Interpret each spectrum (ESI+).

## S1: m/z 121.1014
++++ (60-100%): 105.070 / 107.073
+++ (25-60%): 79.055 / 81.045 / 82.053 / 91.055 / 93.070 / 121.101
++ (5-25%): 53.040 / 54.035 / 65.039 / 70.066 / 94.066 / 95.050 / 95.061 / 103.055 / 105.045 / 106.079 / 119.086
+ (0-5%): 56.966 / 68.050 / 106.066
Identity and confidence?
Ion formula probably C9H13+. Collision energy 27.5.

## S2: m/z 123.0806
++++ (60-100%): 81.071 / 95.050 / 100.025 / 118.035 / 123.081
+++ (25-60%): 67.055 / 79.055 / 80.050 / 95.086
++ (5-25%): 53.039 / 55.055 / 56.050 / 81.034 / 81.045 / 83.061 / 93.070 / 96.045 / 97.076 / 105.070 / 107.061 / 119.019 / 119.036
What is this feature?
C8H11O+; most likely C8H10O as [M+H]+. No structure assigned. Collision energy 27.5.
Peaks:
53.039 C4H5+ (loss of C4H6O)
55.055 C4H7+ (loss of C4H4O)
67.055 C5H7+ (loss of C3H4O)
79.055 C6H7+ (loss of C2H4O)
81.034 C5H5O+ (loss of C3H6)
81.071 C6H9+ (loss of C2H2O)
93.070 C7H9+ (loss of CH2O)
95.050 C6H7O+ (loss of C2H4)
95.086 C7H11+ (loss of CO)
105.070 C8H9+ (loss of H2O)
123.081 precursor

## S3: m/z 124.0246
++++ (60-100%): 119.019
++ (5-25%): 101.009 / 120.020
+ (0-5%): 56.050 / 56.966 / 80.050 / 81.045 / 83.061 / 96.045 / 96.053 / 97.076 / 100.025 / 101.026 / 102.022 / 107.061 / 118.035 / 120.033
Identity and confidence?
Reads as magnesium adduct ion (MgC4H6NO2+). Collision energy 27.5.

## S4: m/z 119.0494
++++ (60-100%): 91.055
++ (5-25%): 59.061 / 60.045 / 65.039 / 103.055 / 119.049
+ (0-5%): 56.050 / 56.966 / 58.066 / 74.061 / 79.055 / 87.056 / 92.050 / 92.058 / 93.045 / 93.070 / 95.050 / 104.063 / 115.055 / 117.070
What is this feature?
Ion formula probably C8H7O+. This spectrum alone may not be enough to confirm it. Collision energy 27.5.
Peaks:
65.039 C5H5+ (loss of C3H2O)
91.055 C7H7+ (loss of CO)
119.049 precursor
Possible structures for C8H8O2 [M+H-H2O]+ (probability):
0.27 Phenylacetic acid, O=C(O)Cc1ccccc1
0.73 not listed

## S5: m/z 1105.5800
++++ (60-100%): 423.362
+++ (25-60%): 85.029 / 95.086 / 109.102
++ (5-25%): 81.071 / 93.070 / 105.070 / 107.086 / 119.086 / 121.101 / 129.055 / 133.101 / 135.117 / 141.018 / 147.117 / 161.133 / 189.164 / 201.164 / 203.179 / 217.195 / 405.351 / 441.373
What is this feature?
C54H89O23+; most likely C54H88O23 as [M+H]+. No structure assigned. Likely class: Prenol lipids. Collision energy 27.5.
Peaks:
81.071 C6H9+
85.029 C4H5O2+
93.070 C7H9+
95.086 C7H11+
105.070 C8H9+
107.086 C8H11+
109.102 C8H13+
119.086 C9H11+
121.101 C9H13+
129.055 C6H9O3+
133.101 C10H13+
135.117 C10H15+
141.018 C6H5O4+
147.117 C11H15+
161.133 C12H17+
189.164 C14H21+
201.164 C15H21+
203.179 C15H23+
217.195 C16H25+
405.351 C30H45+
423.362 C30H47O+
441.373 C30H49O2+
Possible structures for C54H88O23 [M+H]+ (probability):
0.26 Primulic acid, CC1OC(OC2C(OC3CCC4(C)C(CCC5(C)C4CC=C4C6CC(C)(C)CCC6(CO)C(O)CC45C)C3(C)C)OC(C(=O)O)C(OC3OC(COC4OC(CO)C(O)C(O)C4O)C(O)C(O)C3O)C2O)C(O)C(O)C1O
0.06 CC1OC(OC2C(OC3OC(CO)C(O)C(O)C3OC3OC(CO)C(O)C(O)C3O)OC(C(=O)OC3CCC4(C)C(CCC5(C)C4CC=C4C6CC(C)(C)CCC6(CO)C(O)CC45C)C3(C)C)C(O)C2O)C(O)C(O)C1O
0.68 not listed

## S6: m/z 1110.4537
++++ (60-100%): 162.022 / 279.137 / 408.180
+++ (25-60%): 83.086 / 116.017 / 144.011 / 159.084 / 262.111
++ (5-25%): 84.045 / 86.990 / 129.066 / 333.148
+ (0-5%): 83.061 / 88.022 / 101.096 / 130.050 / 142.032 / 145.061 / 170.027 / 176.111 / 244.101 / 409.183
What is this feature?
Small ions: 129.066 C5H9N2O2+, 84.045 C4H6NO+, 83.086 C6H11+. Collision energy 27.5.

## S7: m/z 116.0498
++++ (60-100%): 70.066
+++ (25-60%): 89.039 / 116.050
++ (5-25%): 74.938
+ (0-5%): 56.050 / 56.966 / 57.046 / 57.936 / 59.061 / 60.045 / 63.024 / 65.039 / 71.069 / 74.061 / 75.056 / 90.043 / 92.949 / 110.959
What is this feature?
Ion formula probably C8H6N+. This spectrum alone may not be enough to confirm it. Much of the strong signal is not assigned to this ion. Collision energy 27.5.

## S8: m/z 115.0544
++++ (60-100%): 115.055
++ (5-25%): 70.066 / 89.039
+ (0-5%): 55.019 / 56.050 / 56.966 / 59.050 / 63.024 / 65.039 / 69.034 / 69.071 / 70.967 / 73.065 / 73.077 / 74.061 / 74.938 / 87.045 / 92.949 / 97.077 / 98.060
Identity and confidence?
Small ions: 89.039 C7H5+. Collision energy 27.5.

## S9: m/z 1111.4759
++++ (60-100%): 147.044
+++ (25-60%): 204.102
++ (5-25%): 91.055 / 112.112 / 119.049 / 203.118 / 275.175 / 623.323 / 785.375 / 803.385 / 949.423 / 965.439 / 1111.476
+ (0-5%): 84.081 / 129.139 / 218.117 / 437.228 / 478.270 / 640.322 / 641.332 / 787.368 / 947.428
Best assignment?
Small ions: 112.112 C7H14N+, 91.055 C7H7+. Collision energy 27.5.

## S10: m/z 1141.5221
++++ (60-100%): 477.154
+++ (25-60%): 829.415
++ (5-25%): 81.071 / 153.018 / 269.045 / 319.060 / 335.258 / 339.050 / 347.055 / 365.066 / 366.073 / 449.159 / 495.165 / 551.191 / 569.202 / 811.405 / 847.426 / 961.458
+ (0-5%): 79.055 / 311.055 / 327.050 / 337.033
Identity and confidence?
Small ions: 153.018 C7H5O4+, 81.071 C6H9+. Collision energy 27.5.

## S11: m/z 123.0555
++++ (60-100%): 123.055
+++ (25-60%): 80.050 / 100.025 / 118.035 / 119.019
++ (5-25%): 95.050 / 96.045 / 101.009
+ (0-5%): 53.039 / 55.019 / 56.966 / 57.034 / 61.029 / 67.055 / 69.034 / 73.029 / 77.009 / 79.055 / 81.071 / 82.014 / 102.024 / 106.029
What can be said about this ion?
[M+H]+ of C6H6N2O, probably Nicotinamide, NC(=O)c1cccnc1. Collision energy 27.5.

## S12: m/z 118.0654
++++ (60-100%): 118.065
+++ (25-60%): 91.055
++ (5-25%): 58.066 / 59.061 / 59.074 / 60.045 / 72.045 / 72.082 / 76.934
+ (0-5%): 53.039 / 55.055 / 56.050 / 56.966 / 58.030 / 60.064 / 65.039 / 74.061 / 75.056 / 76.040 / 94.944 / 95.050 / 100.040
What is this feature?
Composition C8H8N+; not identified further. Collision energy 27.5.

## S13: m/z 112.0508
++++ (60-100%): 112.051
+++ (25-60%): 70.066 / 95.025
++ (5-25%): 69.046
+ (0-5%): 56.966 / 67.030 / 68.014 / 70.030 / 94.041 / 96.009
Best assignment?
C4H6N3O+; most likely C4H5N3O as [M+H]+. No structure assigned. Likely class: Diazines. Collision energy 27.5.
Peaks:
69.046 C3H5N2+ (loss of HNCO)
70.030 C3H4NO+ (loss of CH2N2)
94.041 C4H4N3+ (loss of H2O)
95.025 C4H3N2O+ (loss of NH3)
112.051 precursor
Possible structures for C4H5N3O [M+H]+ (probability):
0.37 Cytosine, N=c1ccnc(O)[nH]1
0.13 Isocytosine, Nc1nc(=O)cc[nH]1
0.05 1,3-dihydro-1,3,5-triazepin-2-one, O=C1NC=CN=CN1
0.45 not listed

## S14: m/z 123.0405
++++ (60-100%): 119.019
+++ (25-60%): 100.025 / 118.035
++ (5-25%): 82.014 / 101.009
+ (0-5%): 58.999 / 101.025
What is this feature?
Reads as magnesium adduct ion (MgC4H7N2O+). Collision energy 27.5.

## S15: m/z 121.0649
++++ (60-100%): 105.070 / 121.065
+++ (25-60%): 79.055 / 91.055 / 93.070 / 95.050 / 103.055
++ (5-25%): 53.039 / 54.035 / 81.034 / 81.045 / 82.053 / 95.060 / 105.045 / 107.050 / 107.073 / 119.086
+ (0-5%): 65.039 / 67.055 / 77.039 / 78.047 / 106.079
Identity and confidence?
Composition C8H9O+; not identified further. Collision energy 27.5.
Peaks:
53.039 C4H5+ (loss of C4H4O)
65.039 C5H5+ (loss of C3H4O)
77.039 C6H5+ (loss of C2H4O)
79.055 C6H7+ (loss of C2H2O)
81.034 C5H5O+ (loss of C3H4)
91.055 C7H7+ (loss of CH2O)
93.070 C7H9+ (loss of CO)
95.050 C6H7O+ (loss of C2H2)
103.055 C8H7+ (loss of H2O)
107.050 C7H7O+ (loss of CH2)
121.065 precursor

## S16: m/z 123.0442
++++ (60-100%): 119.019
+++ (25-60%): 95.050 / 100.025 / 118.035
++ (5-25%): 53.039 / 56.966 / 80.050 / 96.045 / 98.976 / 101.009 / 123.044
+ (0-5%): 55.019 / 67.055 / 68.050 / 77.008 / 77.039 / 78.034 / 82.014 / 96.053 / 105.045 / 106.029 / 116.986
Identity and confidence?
C7H7O2+; most likely C7H6O2 as [M+H]+. No structure assigned. Much of the strong signal is not assigned to this ion. Collision energy 27.5.

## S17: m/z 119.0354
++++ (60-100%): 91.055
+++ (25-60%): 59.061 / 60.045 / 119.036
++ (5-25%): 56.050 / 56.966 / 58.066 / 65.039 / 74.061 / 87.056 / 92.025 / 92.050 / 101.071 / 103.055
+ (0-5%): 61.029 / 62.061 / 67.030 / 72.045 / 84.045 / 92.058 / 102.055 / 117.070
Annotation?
Precursor loses HCN to 92.025. Small ions: 92.025 C4H2N3+. Collision energy 27.5.

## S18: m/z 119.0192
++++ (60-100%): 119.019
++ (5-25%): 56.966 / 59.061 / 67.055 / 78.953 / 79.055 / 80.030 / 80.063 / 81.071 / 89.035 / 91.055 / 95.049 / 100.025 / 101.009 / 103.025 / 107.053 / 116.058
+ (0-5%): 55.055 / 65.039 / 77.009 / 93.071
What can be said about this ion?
Precursor loses H2O to 101.009, C2H2O to 77.009. Collision energy 27.5.

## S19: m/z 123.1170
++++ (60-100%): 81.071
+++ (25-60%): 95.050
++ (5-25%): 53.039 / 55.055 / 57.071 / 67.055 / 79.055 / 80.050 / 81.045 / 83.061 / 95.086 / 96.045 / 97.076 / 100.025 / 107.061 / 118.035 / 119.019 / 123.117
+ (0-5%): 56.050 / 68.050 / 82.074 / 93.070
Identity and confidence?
Ion formula probably C9H15+. This spectrum alone may not be enough to confirm it. Collision energy 27.5.
Peaks:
53.039 C4H5+ (loss of C5H10)
55.055 C4H7+ (loss of C5H8)
57.071 C4H9+ (loss of C5H6)
67.055 C5H7+ (loss of C4H8)
79.055 C6H7+ (loss of C3H8)
81.071 C6H9+ (loss of C3H6)
95.086 C7H11+ (loss of C2H4)
123.117 precursor

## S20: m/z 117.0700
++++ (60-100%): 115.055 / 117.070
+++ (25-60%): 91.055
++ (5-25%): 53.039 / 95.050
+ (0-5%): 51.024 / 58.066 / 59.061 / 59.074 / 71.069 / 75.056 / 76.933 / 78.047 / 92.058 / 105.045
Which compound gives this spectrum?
Composition C9H9+; not identified further. Collision energy 27.5.

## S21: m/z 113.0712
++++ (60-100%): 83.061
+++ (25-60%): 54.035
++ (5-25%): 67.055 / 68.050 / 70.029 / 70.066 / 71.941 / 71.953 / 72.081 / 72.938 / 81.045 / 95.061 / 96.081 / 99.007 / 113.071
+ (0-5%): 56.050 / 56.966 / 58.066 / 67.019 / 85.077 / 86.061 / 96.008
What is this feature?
C5H9N2O+; most likely C5H8N2O as [M+H]+. No structure assigned. Collision energy 27.5.
Peaks:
54.035 C3H4N+ (loss of C2H5NO)
56.050 C3H6N+ (loss of C2H3NO)
58.066 C3H8N+ (loss of C2HNO)
68.050 C4H6N+ (loss of CH3NO)
70.029 C3H4NO+ (loss of C2H5N)
70.066 C4H8N+ (loss of HNCO)
81.045 C4H5N2+ (loss of CH4O)
83.061 C4H7N2+ (loss of CH2O)
86.061 C4H8NO+ (loss of HCN)
95.061 C5H7N2+ (loss of H2O)
113.071 precursor

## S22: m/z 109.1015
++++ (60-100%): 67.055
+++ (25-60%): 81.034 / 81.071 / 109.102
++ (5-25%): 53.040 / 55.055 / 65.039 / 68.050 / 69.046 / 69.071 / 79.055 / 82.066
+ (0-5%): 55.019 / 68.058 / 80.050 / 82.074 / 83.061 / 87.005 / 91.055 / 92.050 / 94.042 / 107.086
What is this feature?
Precursor loses C2H4 to 81.071, C3H6 to 67.055, C4H8 to 53.040. Collision energy 27.5.

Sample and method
Species named by the depositors: Taraxacum mongolicum
Instrument: Q Exactive
Dataset: Reference metabolome of Taraxacum mongolicum, several tissues, redundant spectra removed
